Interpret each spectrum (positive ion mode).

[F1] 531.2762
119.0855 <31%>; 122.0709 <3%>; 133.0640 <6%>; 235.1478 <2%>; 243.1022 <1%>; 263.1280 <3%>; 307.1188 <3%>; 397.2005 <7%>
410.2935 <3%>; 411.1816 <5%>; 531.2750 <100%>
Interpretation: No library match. Tentative formulas, best first: C29H40KN4O3+ 0.41. Small ions: 122.0709 C6H8N3+, 119.0855 C9H11+. tR 136 s.

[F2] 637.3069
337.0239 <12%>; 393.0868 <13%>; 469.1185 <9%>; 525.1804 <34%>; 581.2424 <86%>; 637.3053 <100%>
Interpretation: Tentative composition C33H51O8P2+. This ion alone may not settle the call. Confidence 0.76. tR 160 s.
Fragment ions: m/z 393.0868 C15H23O8P2+; m/z 469.1185 C21H27O8P2+; m/z 525.1804 C25H35O8P2+; m/z 581.2424 C29H43O8P2+ (loss of C4H8); m/z 637.3053 precursor

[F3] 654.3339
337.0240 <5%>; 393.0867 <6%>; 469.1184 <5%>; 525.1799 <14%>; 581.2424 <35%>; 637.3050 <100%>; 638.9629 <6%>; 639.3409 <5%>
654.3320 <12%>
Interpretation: Tentatively CC(C)(C)c1ccc(OP2(=O)OCC3(CO2)COP(=O)(Oc2ccc(C(C)(C)C)cc2C(C)(C)C)OC3)c(C(C)(C)C)c1 (C33H50O8P2, [M+NH4]+). Confidence 0.63. tR 160 s.
Candidates for C33H50O8P2 [M+NH4]+, with the chance of each: 0.63 CC(C)(C)c1ccc(OP2(=O)OCC3(CO2)COP(=O)(Oc2ccc(C(C)(C)C)cc2C(C)(C)C)OC3)c(C(C)(C)C)c1; 0.37 something else
Fragment ions: m/z 393.0867 C15H23O8P2+; m/z 469.1184 C21H27O8P2+; m/z 525.1799 C25H35O8P2+; m/z 581.2424 C29H43O8P2+ (loss of C4H11N); m/z 637.3050 C33H51O8P2+ (loss of NH3); m/z 654.3320 precursor

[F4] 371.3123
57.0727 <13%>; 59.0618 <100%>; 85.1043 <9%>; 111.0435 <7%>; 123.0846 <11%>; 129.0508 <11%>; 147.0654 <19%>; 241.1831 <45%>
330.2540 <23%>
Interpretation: Reads as siloxane background ion. A better scan would help confirm this. Confidence 0.87. tR 189 s.

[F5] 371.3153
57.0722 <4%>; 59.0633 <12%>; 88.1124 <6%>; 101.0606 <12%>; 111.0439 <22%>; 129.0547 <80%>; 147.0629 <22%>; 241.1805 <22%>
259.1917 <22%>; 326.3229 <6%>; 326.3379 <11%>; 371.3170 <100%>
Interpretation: Tentatively Di(2-ethylhexyl) adipate, CCCCC(CC)COC(=O)CCCCC(=O)OCC(CC)CCCC (C22H42O4, [M+H]+). Class: Fatty Acyls. Confidence 0.57. tR 204 s.
Candidates for C22H42O4 [M+H]+, with the chance of each: 0.57 Di(2-ethylhexyl) adipate, CCCCC(CC)COC(=O)CCCCC(=O)OCC(CC)CCCC; 0.12 Dioctyl adipate, CCCCCCCCOC(=O)CCCCC(=O)OCCCCCCCC; 0.04 bis(6-methylheptyl) hexanedioate, CC(C)CCCCCOC(=O)CCCCC(=O)OCCCCCC(C)C; 0.27 something else
Fragment ions: m/z 101.0606 C5H9O2+; m/z 111.0439 C6H7O2+; m/z 129.0547 C6H9O3+; m/z 241.1805 C14H25O3+; m/z 259.1917 C14H27O4+; m/z 371.3170 precursor

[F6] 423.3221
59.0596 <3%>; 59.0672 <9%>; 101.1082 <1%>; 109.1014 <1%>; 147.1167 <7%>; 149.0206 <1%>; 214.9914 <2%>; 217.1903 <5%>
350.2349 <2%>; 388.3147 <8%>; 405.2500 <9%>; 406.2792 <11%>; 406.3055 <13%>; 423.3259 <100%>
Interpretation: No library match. No confident formula. Small ions: 147.1167 C11H15+, 109.1014 C8H13+, 101.1082 C5H13N2+, 59.0596 C2H7N2+. tR 209 s.

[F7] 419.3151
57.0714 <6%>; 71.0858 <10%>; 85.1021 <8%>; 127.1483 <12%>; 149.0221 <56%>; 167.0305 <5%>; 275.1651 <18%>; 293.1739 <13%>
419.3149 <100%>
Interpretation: Likely Diisononyl phthalate, CC(C)CCCCCCOC(=O)c1ccccc1C(=O)OCCCCCCC(C)C or a close isomer (C26H42O4, [M+H]+). tR 273 s.

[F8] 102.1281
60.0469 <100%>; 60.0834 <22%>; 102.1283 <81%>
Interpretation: Tentative composition C6H16N+. tR 275 s.

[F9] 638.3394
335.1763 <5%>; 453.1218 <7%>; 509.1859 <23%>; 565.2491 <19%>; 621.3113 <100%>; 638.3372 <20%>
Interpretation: Tentative composition C33H54NO7P2+. Confidence 0.59. tR 278 s.
Candidates for C33H50O7P2 [M+NH4]+, with the chance of each: 0.39 CC(C)(C)c1ccc(OP2OCC3(CO2)COP(=O)(Oc2ccc(C(C)(C)C)cc2C(C)(C)C)OC3)c(C(C)(C)C)c1; 0.61 something else
Fragment ions: m/z 453.1218 C21H27O7P2+; m/z 509.1859 C25H35O7P2+; m/z 565.2491 C29H43O7P2+ (loss of C4H11N); m/z 621.3113 C33H51O7P2+ (loss of NH3); m/z 638.3372 precursor

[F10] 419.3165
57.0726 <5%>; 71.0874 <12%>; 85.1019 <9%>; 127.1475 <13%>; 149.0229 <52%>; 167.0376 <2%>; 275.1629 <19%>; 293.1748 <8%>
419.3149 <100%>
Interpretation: Likely Diisononyl phthalate, CC(C)CCCCCCOC(=O)c1ccccc1C(=O)OCCCCCCC(C)C or a close isomer (C26H42O4, [M+H]+). Confidence 0.76. tR 283 s.
Candidates for C26H42O4 [M+H]+, with the chance of each: 0.76 Diisononyl phthalate, CC(C)CCCCCCOC(=O)c1ccccc1C(=O)OCCCCCCC(C)C; 0.08 Bis(3,5,5-trimethylhexyl) phthalate, CC(CCOC(=O)c1ccccc1C(=O)OCCC(C)CC(C)(C)C)CC(C)(C)C; 0.16 something else
Fragment ions: m/z 85.1019 C6H13+; m/z 127.1475 C9H19+; m/z 149.0229 C8H5O3+; m/z 275.1629 C17H23O3+; m/z 293.1748 C17H25O4+; m/z 419.3149 precursor

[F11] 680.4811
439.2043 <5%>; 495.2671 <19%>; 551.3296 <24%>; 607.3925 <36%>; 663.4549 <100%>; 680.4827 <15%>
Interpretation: Likely Tris(2,4-di-tert-butylphenyl)phosphate, CC(C)(C)c1ccc(OP(=O)(Oc2ccc(C(C)(C)C)cc2C(C)(C)C)Oc2ccc(C(C)(C)C)cc2C(C)(C)C)c(C(C)(C)C)c1 (C42H63O4P, [M+NH4]+). Class: Organic phosphoric acids and derivatives. Confidence 0.73. tR 465 s.
Candidates for C42H63O4P [M+NH4]+, with the chance of each: 0.73 Tris(2,4-di-tert-butylphenyl)phosphate, CC(C)(C)c1ccc(OP(=O)(Oc2ccc(C(C)(C)C)cc2C(C)(C)C)Oc2ccc(C(C)(C)C)cc2C(C)(C)C)c(C(C)(C)C)c1; 0.04 tris(3,5-ditert-butylphenyl) phosphate, CC(C)(C)c1cc(OP(=O)(Oc2cc(C(C)(C)C)cc(C(C)(C)C)c2)Oc2cc(C(C)(C)C)cc(C(C)(C)C)c2)cc(C(C)(C)C)c1; 0.23 something else
Fragment ions: m/z 439.2043 C26H32O4P+; m/z 495.2671 C30H40O4P+; m/z 551.3296 C34H48O4P+; m/z 607.3925 C38H56O4P+ (loss of C4H11N); m/z 663.4549 C42H64O4P+ (loss of NH3); m/z 680.4827 precursor

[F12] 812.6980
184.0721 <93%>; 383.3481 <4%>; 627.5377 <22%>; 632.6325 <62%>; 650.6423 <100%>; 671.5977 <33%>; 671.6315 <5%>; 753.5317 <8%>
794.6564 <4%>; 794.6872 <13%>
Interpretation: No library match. No confident formula. Losses from the precursor: H2O to 794.6872, C6H10O5 to 650.6423, C6H12O6 to 632.6325. tR 488 s.

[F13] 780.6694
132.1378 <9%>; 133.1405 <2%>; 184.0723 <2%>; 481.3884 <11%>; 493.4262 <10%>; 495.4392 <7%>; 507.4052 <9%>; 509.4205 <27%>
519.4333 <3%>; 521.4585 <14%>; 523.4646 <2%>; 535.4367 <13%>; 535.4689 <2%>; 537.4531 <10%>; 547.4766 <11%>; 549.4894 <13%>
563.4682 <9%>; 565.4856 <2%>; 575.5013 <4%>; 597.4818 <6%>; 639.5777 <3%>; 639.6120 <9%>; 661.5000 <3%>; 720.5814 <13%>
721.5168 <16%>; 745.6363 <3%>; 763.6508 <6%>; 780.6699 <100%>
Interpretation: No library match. No confident formula. Small ions: 132.1378 C7H18NO+. tR 509 s.

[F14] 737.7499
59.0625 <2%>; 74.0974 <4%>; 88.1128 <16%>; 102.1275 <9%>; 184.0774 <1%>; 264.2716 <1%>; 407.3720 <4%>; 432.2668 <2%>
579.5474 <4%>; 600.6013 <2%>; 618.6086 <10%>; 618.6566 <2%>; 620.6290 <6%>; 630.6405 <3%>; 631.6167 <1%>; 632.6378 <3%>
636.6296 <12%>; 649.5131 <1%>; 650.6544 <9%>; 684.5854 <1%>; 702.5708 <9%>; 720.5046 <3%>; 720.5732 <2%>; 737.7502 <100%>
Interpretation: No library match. Tentative formulas, best first: C47H97N2O3+ 0.19. Small ions: 102.1275 C6H16N+, 88.1128 C5H14N+, 74.0974 C4H12N+. tR 521 s.

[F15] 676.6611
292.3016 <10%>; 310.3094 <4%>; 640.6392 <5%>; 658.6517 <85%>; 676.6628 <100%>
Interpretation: Tentatively the lipid Cer 44:2;O2 (C44H85NO3, [M+H]+). Confidence 0.98. tR 526 s.
Fragment ions: m/z 292.3016 C20H38N+; m/z 310.3094 C20H40NO+; m/z 640.6392 C44H82NO+ (loss of 2 H2O); m/z 658.6517 C44H84NO2+ (loss of H2O); m/z 676.6628 precursor

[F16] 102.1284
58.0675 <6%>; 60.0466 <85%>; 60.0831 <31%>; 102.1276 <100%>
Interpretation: Tentative composition C6H16N+. Much of the strong signal is not assigned to this ion. tR 527 s.

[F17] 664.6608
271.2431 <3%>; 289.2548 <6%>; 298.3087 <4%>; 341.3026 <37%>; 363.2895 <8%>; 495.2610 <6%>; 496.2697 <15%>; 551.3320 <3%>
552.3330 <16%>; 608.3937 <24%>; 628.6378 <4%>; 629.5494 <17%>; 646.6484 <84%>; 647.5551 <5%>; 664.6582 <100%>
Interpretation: Tentatively the lipid Cer 43:1;O2 (C43H85NO3, [M+H]+). tR 528 s.

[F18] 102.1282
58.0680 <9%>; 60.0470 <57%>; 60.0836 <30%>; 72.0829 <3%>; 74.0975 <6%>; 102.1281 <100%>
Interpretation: Tentative composition C6H16N+. tR 688 s.

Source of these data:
Organism or sample type: Homo sapiens
Sample metadata: time: 24 hours; medium: delipidated serum DMEM; treatment: BSA-oleic acid; genotype: empty vector; method: positive mode QTOF; dose: 200 uM; strain: HuH-7_Lok; material: cells
Project: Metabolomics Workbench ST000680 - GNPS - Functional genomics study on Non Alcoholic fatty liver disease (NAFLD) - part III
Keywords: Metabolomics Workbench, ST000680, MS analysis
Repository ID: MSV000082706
